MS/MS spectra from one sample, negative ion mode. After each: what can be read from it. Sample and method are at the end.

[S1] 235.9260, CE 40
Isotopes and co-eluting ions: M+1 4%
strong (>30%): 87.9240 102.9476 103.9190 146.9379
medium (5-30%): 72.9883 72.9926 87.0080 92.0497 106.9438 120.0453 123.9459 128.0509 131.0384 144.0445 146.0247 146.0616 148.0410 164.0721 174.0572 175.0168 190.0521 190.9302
Likely inorganic or metal-containing ion. This scan alone may not settle the call. It comes off at 5.0 min.

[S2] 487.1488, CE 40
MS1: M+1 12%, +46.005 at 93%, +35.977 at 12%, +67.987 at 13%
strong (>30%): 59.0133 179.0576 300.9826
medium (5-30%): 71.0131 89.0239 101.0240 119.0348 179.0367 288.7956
Ion formula probably C18H29O15-. The selected precursor is its M+2 isotope peak. It comes off at 5.0 min.

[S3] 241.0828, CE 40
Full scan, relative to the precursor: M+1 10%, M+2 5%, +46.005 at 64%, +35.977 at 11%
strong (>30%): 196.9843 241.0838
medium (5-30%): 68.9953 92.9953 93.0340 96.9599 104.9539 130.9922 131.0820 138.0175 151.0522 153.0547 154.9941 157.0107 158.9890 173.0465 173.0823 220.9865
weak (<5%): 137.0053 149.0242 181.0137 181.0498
No annotation. It comes off at 5.0 min.

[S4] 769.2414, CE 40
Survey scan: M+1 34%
strong (>30%): 57.0337 [C3H5O-] 59.0126 [C2H3O2-] 71.0132 [C3H3O2-] 73.0288 [C3H5O2-] 89.0241 [C3H5O3-] 101.0241 [C4H5O3-] 113.0240 [C5H5O3-] 125.0246 179.0574 300.9900 625.2120 [C29H37O15- loss of C2H8O7]
medium (5-30%): 85.0290 [C4H5O2-] 161.0460 161.1317 [C12H17-] 165.2095 220.7776 314.9084 400.4256 607.1958
Ion formula probably C31H45O22-. It comes off at 5.0 min.

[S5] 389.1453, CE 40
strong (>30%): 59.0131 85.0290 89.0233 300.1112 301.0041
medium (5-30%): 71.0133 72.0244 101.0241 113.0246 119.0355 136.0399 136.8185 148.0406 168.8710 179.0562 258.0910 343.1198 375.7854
Composition C17H25O10-; not identified further. The spectrum may be mixed. It comes off at 5.0 min.

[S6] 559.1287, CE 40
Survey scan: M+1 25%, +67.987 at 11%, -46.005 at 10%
strong (>30%): 123.0449 [C7H7O2-] 167.0343 [C8H7O4-] 300.9768 491.1461
medium (5-30%): 91.9827 487.5497
Ion formula probably C21H28NaO16-. Another ion of the same compound would help confirm this. It comes off at 5.0 min.

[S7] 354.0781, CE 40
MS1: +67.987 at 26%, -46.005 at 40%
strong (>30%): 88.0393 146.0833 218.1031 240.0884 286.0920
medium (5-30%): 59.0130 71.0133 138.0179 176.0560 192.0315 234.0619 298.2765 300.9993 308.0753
Unassigned. It comes off at 5.0 min.

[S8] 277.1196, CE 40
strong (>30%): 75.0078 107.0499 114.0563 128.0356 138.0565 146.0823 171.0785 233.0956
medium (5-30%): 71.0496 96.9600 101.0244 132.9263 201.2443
Not annotated. The spectrum may be mixed. It comes off at 5.0 min.

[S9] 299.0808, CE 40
strong (>30%): 96.9589 [HO4S-] 299.0800 [precursor]
medium (5-30%): 74.9906 [C2H3OS-] 93.0343 [C6H5O-] 137.0250 179.0359 219.1266 237.0448
weak (<5%): 87.0085 163.0396 175.0018 210.9800 211.0638 [C7H15O5S- loss of C3H4O3] 231.0946
Ion formula probably C10H19O8S-. The spectrum may be mixed. It comes off at 5.0 min.

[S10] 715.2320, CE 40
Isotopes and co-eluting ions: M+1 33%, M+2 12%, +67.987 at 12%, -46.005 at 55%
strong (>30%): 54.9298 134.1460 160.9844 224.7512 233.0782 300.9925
Ion formula probably C28H43O21-. Another ion of the same compound would help confirm this. Some main peaks are unassigned, so the spectrum may be mixed. It comes off at 5.0 min.

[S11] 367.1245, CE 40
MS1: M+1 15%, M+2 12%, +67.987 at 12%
strong (>30%): 249.0615 367.1240 [precursor]
medium (5-30%): 59.0126 [C2H3O2-] 71.0127 [C3H3O2-] 75.0075 [C2H3O3-] 85.0283 [C4H5O2-] 113.0232 [C5H5O3-] 117.0545 [C5H9O3-] 300.9794
weak (<5%): 72.9925 [C2HO3-] 73.0289 [C3H5O2-] 87.0084 [C3H3O3-] 89.0241 [C3H5O3-] 95.0130 [C5H3O2-] 99.0085 [C4H3O3-] 115.0031 [C4H3O4-] 134.0469 161.0446 [C6H9O5-] 231.0542 267.0766 309.0868 349.1189
Composition C14H23O11-; not identified further. It comes off at 5.0 min.

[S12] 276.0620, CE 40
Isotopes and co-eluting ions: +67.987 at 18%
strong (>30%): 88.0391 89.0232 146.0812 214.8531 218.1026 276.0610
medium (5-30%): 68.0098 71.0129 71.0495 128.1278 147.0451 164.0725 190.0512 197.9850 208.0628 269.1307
Unassigned. It comes off at 5.0 min.

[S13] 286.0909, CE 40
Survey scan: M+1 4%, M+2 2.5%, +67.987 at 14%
strong (>30%): 88.0392 [C3H6NO2- loss of C7H11NaO5] 146.0813 [C6H12NO3- loss of C4H5NaO4] 218.1030
medium (5-30%): 71.0127 [C3H3O2-] 71.0490 [C4H7O-] 240.0855 286.0916 [precursor]
weak (<5%): 138.0161 [C4H5NNaO3- loss of C6H12O4] 218.0807 219.2292
Composition C10H17NNaO7-; not identified further. Another ion of the same compound would help confirm this. It comes off at 5.0 min.

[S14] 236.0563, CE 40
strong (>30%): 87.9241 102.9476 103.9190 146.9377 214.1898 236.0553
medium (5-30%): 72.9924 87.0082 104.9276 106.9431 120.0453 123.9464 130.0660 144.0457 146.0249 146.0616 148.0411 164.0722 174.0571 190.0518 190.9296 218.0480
Ion formula probably C11H10NO5-. Some main peaks are unassigned, so the spectrum may be mixed. The spectrum may be mixed. It comes off at 5.0 min.

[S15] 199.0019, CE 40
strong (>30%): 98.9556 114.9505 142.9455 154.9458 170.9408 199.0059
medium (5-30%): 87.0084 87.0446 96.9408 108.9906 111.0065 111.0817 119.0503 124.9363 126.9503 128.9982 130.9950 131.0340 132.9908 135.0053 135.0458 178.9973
Likely inorganic or metal-containing ion. The spectrum may be mixed. It comes off at 5.0 min.

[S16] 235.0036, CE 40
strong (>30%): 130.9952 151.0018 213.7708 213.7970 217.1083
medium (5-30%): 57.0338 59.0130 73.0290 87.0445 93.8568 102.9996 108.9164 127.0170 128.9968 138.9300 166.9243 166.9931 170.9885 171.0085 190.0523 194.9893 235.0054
No confident match or formula. The spectrum may be mixed. It comes off at 5.0 min.

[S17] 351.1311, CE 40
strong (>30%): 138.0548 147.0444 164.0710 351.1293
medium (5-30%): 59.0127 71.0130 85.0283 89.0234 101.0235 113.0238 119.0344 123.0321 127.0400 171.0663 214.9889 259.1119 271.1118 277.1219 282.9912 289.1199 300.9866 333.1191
Candidate ion formulas, none certain: C15H19N4O6- (score 0.64, explains 68%). Under C15H19N4O6-: main product ions: 333.1191 C15H17N4O5-, 171.0663 C9H7N4-, 164.0710 C9H10NO2-, 147.0444 C9H7O2-, 138.0548 C7H8NO2-, 127.0400 C6H7O3-, 119.0344 C4H7O4-, 113.0238 C5H5O3-, 101.0235 C4H5O3-, 89.0234 C3H5O3-, 85.0283 C4H5O2-, 71.0130 C3H3O2-, 59.0127 C2H3O2-. The spectrum may be mixed. It comes off at 5.0 min.

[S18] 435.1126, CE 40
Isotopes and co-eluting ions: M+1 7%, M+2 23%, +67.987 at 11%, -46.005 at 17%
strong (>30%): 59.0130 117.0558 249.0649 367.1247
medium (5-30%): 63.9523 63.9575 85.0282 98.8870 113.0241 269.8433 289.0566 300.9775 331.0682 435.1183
No confident match or formula. It comes off at 5.0 min.

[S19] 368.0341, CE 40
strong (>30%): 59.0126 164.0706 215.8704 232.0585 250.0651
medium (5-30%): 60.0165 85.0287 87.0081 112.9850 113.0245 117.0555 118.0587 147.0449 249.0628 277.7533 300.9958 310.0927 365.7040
Unknown. The spectrum may be mixed. It comes off at 5.0 min.

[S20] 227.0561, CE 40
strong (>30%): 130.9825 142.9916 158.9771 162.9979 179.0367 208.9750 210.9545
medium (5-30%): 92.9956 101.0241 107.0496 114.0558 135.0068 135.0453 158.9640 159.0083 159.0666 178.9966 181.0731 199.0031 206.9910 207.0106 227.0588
Not annotated. The spectrum may be mixed. It comes off at 5.0 min.

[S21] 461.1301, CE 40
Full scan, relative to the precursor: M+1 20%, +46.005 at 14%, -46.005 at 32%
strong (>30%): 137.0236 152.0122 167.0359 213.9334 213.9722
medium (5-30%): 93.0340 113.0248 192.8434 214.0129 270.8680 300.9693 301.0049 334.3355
Precursor loses C12H20O10 to 137.0236. It comes off at 5.0 min.

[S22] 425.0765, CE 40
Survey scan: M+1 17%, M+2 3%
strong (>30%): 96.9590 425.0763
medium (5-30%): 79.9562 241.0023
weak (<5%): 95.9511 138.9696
Candidate ion formulas, none certain: C16H17N4O8S- (score 0.19, explains 96%). It comes off at 5.0 min.

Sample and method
Sample origin: Triticum aestivum
Acquired on: Thermo Q Exactive HF-X Orbitrap
Study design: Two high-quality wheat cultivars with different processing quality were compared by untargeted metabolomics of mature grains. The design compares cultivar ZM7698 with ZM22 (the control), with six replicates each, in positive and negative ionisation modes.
Sample: strain: Zhengmai 7698; method: negative polarity, C18; material: grain; extract: 80% methanol; cultivar: ZM7698
Title: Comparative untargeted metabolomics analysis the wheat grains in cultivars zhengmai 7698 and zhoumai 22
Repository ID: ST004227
